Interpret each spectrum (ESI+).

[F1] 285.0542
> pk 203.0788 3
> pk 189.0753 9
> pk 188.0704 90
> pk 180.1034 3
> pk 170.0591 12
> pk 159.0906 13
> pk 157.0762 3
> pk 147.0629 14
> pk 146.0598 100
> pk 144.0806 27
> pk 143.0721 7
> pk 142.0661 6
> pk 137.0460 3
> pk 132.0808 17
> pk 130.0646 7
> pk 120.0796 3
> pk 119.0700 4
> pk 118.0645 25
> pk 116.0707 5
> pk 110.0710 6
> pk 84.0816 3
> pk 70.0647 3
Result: [M+H]+ of C11H12N2O5S, probably 3-(1H-indol-3-yl)-2-(sulfoamino)propanoic acid, O=C(O)C(Cc1c[nH]c2ccccc12)NS(=O)(=O)O. (p = 0.73). Elutes at 0.8 min.
Structure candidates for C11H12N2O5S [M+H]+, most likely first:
3-(1H-indol-3-yl)-2-(sulfoamino)propanoic acid, O=C(O)C(Cc1c[nH]c2ccccc12)NS(=O)(=O)O, p=0.73
something else, p=0.27
Peaks:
116.0707 C5H10NO2+
118.0645 C8H8N+ from *c1c[nH]c2ccccc12
130.0646 C9H8N+ indolylmethyl (quinolinium)
132.0808 C9H10N+ from *Cc1c[nH]c2ccccc12
142.0661 C10H8N+
144.0806 C10H10N+
146.0598 C9H8NO+
159.0906 C10H11N2+ tryptophan immonium
188.0704 C11H10NO2+ from *C(Cc1c[nH]c2ccccc12)C(=O)O

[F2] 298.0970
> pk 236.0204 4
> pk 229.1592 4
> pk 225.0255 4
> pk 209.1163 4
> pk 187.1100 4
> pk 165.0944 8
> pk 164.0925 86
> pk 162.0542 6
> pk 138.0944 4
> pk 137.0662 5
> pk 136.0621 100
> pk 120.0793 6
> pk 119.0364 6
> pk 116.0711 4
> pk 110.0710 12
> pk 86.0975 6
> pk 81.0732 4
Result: Tentatively 5'-methylthioadenosine, CSCC1OC(n2cnc3c(N)ncnc32)C(O)C1O (C11H15N5O3S, [M+H]+). A better scan would help confirm this. (p = 0.67). Elutes at 2.0 min.
Structure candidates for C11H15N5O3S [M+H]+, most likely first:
5'-methylthioadenosine, CSCC1OC(n2cnc3c(N)ncnc32)C(O)C1O, p=0.67
something else, p=0.33
Peaks:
86.0975 C5H12N+
110.0710 C5H8N3+
116.0711 C5H10NO2+
120.0793 C8H10N+
136.0621 C5H6N5+
162.0542 C9H8NO2+
164.0925 C7H10N5+

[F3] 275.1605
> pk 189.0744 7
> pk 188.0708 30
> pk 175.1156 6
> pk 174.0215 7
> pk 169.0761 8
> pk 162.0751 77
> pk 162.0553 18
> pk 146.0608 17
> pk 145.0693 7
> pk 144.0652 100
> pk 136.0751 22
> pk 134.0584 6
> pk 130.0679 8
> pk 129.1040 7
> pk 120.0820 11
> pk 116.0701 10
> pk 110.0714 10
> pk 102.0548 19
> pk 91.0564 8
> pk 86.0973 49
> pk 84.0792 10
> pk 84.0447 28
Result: Best ion formula, uncertain: C12H23N2O5+. (p = 0.56). Elutes at 2.4 min.
Peaks:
84.0447 C4H6NO+
86.0973 C5H12N+
102.0548 C4H8NO2+
116.0701 C5H10NO2+
120.0820 C8H10N+
136.0751 C8H10NO+
144.0652 C6H10NO3+
146.0608 C9H8NO+
162.0553 C9H8NO2+
162.0751 C6H12NO4+

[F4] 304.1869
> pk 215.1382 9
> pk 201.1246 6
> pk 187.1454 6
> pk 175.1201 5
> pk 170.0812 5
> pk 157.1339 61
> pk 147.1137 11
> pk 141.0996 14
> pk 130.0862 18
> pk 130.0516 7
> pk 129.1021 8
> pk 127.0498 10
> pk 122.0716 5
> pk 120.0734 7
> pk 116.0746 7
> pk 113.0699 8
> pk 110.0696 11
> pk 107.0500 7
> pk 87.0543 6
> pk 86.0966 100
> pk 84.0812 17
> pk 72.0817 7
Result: Best ion formula, uncertain: C13H26N3O5+. (p = 0.52). Elutes at 0.7 min.
Structure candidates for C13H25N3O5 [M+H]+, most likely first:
Ala-Leu-Thr, CC(C)CC(NC(=O)C(C)N)C(=O)NC(C(=O)O)C(C)O, p=0.08
Thr-Ile-Ala, CCC(C)C(NC(=O)C(N)C(C)O)C(=O)NC(C)C(=O)O, p=0.03
CCC(C)C(NC(=O)C(C)N)C(=O)NC(CCO)C(=O)O (in silico), p=0.03
something else, p=0.86
Peaks:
72.0817 C4H10N+
84.0812 C5H10N+
86.0966 C5H12N+
87.0543 C3H7N2O+
107.0500 C7H7O+
113.0699 C5H9N2O+
122.0716 C6H8N3+
127.0498 C5H7N2O2+
129.1021 C6H13N2O+
130.0862 C6H12NO2+
147.1137 C6H15N2O2+
157.1339 C8H17N2O+
170.0812 C8H12NO3+
187.1454 C9H19N2O2+
201.1246 C9H17N2O3+
215.1382 C10H19N2O3+

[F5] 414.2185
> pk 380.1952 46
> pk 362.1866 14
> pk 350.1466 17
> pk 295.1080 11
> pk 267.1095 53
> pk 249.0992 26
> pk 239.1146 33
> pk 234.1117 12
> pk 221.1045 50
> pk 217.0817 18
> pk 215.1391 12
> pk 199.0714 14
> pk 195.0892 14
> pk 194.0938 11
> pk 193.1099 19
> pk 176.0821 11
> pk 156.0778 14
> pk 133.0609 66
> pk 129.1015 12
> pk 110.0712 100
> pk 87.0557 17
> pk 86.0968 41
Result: Fragments with one fitting formula: 87.0557 C3H7N2O+, 86.0968 C5H12N+. Commonly read as 86.0968 (leucine or isoleucine immonium), though other structures fit. No formula scored well. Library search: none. Elutes at 2.5 min.

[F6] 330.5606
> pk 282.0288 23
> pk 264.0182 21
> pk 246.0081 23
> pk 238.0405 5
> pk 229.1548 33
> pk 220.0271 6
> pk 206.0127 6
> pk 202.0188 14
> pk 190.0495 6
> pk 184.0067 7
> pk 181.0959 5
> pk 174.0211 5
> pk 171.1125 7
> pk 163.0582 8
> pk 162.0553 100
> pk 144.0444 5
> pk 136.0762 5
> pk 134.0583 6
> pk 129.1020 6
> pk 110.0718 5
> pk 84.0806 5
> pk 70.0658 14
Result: Fragments with one fitting formula: 84.0806 C5H10N+, 70.0658 C4H8N+. No formula scored well. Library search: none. Elutes at 2.4 min.

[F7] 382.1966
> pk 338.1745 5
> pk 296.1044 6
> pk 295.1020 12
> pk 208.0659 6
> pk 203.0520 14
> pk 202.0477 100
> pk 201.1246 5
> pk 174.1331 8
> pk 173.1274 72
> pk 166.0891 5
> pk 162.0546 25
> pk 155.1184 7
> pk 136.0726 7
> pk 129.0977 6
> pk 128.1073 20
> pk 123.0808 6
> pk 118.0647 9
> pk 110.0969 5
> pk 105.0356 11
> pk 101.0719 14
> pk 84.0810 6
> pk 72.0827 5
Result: Fragments with one fitting formula: 101.0719 C4H9N2O+, 84.0810 C5H10N+. No formula scored well. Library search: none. Elutes at 2.0 min.

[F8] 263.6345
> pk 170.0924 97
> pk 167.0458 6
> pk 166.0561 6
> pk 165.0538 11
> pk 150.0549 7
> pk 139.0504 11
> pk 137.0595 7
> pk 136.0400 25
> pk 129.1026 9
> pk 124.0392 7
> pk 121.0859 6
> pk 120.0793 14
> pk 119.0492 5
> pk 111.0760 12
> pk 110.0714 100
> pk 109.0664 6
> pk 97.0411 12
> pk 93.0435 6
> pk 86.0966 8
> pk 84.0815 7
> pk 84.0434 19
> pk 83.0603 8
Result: No formula scored well. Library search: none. Elutes at 1.1 min.

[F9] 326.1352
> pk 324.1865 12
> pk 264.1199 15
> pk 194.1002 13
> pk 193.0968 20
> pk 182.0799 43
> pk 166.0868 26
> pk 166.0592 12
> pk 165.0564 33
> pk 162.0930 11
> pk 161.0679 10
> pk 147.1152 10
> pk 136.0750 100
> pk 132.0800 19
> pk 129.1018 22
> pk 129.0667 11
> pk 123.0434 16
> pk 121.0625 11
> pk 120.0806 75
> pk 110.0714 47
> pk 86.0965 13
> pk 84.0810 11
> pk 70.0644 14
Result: Likely formula C14H19N3O6 ([M+H]+, ion C14H20N3O6+). A better scan would help confirm this. (p = 0.93). Elutes at 0.7 min.
Structure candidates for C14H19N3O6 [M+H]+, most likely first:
Ser-Gly-Tyr, NC(CO)C(=O)NCC(=O)NC(Cc1ccc(O)cc1)C(=O)O, p=0.43
Gly-Ser-Tyr, NCC(=O)NC(CO)C(=O)NC(Cc1ccc(O)cc1)C(=O)O, p=0.04
something else, p=0.53
Peaks:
70.0644 C4H8N+
84.0810 C5H10N+
86.0965 C5H12N+
110.0714 C5H8N3+
120.0806 C8H10N+
123.0434 C7H7O2+
129.0667 C5H9N2O2+
129.1018 C6H13N2O+
132.0800 C9H10N+
136.0750 C8H10NO+
166.0868 C9H12NO2+
182.0799 C9H12NO3+
193.0968 C10H13N2O2+

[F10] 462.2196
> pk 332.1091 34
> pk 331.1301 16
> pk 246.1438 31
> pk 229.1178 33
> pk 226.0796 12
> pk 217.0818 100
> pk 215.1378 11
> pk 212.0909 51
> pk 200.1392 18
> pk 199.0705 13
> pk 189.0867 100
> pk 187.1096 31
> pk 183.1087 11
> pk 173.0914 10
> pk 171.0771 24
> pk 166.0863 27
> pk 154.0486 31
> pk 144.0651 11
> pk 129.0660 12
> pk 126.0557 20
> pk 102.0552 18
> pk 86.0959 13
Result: Fragments with one fitting formula: 102.0552 C4H8NO2+, 86.0959 C5H12N+. No formula scored well. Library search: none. Elutes at 1.6 min.

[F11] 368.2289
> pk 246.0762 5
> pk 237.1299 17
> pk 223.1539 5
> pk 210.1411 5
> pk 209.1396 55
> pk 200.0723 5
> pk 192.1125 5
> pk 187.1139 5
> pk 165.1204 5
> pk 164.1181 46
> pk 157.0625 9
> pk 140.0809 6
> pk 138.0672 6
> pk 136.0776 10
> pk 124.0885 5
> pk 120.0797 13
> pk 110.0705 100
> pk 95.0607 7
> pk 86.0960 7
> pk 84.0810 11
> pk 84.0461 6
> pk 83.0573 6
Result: Likely formula C17H29N5O4 ([M+H]+, ion C17H30N5O4+). A better scan would help confirm this. (p = 0.77). Elutes at 1.4 min.
Peaks:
84.0810 C5H10N+
86.0960 C5H12N+
95.0607 C5H7N2+
110.0705 C5H8N3+
120.0797 C8H10N+
138.0672 C6H8N3O+
140.0809 C6H10N3O+
164.1181 C9H14N3+
192.1125 C10H14N3O+
200.0723 C12H10NO2+
209.1396 C10H17N4O+
223.1539 C11H19N4O+

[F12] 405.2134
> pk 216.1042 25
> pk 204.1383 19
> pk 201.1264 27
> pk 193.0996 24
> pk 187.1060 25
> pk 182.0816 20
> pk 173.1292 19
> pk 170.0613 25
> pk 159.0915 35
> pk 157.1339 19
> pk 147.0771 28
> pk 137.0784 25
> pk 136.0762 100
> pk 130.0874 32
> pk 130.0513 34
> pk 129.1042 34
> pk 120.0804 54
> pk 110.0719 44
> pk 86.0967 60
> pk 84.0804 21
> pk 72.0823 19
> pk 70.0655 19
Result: Fragments with one fitting formula: 130.0874 C6H12NO2+, 86.0967 C5H12N+, 84.0804 C5H10N+, 72.0823 C4H10N+, 70.0655 C4H8N+. Commonly read as 86.0967 (leucine or isoleucine immonium), 84.0804 (lysine or pipecolate immonium), 70.0655 (proline immonium), though other structures fit. Formula candidates: C20H29N4O5+ (score 0.12, explains 90%). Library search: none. Elutes at 2.6 min.

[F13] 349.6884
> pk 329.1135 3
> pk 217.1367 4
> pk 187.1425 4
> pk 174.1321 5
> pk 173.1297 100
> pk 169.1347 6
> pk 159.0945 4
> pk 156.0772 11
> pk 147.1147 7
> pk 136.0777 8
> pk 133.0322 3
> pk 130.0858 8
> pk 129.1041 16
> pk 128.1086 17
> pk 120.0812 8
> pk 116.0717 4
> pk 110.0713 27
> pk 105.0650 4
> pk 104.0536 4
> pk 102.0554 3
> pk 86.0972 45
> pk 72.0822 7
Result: Fragments with one fitting formula: 120.0812 C8H10N+, 86.0972 C5H12N+, 72.0822 C4H10N+. Commonly read as 86.0972 (leucine or isoleucine immonium), though other structures fit. No formula scored well. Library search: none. Elutes at 2.6 min.

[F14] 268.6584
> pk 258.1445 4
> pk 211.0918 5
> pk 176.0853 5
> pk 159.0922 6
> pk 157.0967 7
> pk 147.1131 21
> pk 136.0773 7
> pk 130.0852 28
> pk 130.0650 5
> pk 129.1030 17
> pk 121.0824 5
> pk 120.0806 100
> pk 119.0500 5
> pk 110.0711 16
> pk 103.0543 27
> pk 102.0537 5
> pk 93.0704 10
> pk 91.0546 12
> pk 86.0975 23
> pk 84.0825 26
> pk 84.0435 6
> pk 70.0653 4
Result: No formula scored well. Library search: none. Elutes at 2.5 min.

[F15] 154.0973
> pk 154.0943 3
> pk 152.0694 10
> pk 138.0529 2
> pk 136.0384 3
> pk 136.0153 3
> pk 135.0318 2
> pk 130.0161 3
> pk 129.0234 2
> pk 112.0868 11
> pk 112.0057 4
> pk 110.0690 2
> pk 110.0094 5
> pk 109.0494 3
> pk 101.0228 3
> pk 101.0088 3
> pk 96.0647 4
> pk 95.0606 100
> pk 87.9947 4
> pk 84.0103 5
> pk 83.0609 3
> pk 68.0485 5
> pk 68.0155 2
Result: [M+H]+ of C7H11N3O; a weak lead is N-Acetylhistamine, CC(=O)NCCc1c[nH]cn1 or something close to it. A better scan would help confirm this. (p = 0.52). Elutes at 0.3 min.
Structure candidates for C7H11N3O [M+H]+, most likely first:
N-Acetylhistamine, CC(=O)NCCc1c[nH]cn1, p=0.42
something else, p=0.58
Peaks:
68.0485 C4H6N+
95.0606 C5H7N2+
112.0868 C5H10N3+

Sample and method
Source: Mus musculus
Instrument: maXis
Preparation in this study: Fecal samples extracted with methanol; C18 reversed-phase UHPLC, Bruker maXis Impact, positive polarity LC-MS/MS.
Extract: methanol
Material: feces
Method: C18 RP-UHPLC, positive mode, maXis Impact
Study: SEED Mouse Fecal
Keywords: mouse, fecal, SEED
Repository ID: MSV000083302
